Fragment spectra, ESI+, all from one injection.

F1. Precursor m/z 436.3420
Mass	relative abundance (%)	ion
57.0707	6	C4H9+
71.0863	15	C5H11+
149.0234	100	C8H5O3+
150.0268	5
167.0339	18	C8H7O4+
279.1588	5	C16H23O4+
Assignment: Likely formula C26H42O4 ([M+NH4]+, ion C26H46NO4+). Class: Benzene and substituted derivatives. (p = 0.93). Observed at 4.5 min.
Chance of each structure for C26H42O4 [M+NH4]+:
  11% Dinonyl phthalate, CCCCCCCCCOC(=O)c1ccccc1C(=O)OCCCCCCCCC
  5% Octyl decyl phthalate, CCCCCCCCCCOC(=O)c1ccccc1C(=O)OCCCCCCCC
  4% 1-O-heptyl 2-O-undecyl benzene-1,2-dicarboxylate, CCCCCCCCCCCOC(=O)c1ccccc1C(=O)OCCCCCCC
  3% bis(2-ethylheptyl) benzene-1,2-dicarboxylate, CCCCCC(CC)COC(=O)c1ccccc1C(=O)OCC(CC)CCCCC
  77% other

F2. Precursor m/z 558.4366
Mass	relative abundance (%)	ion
57.0707	27	C4H9+
59.0612	13
67.0549	12	C5H7+
69.0706	7	C5H9+
71.0863	13	C5H11+
81.0705	16	C6H9+
85.1018	10	C6H13+
88.1127	11
91.0546	4	C7H7+
95.0860	13	C7H11+
107.0862	5	C8H11+
109.1016	28	C8H13+
123.1171	5	C9H15+
127.1119	18	C8H15O+
133.1014	21	C10H13+
151.1119	7	C10H15O+
155.1434	10	C10H19O+
169.1223	29	C10H17O2+
355.2841	100	C21H39O4+
356.2872	14
369.2637	13	C21H37O5+
397.2948	13	C23H41O5+
Assignment: Tentative composition C31H60NO7+. Observed at 4.5 min.

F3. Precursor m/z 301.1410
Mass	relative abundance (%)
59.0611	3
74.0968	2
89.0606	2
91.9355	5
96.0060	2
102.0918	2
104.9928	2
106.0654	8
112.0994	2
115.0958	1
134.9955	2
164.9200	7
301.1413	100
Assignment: Small ions: 106.0654 C7H8N+, 89.0606 C4H9O2+, 74.0968 C4H12N+, 59.0611 C2H7N2+. Observed at 4.5 min.

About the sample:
Species: Homo sapiens
Study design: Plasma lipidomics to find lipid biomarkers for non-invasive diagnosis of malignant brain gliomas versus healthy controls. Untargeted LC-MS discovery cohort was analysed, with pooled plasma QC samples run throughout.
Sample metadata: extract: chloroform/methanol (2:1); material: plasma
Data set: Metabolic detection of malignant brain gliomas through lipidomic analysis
Keywords: Malignant brain gliomas, Lipidomics
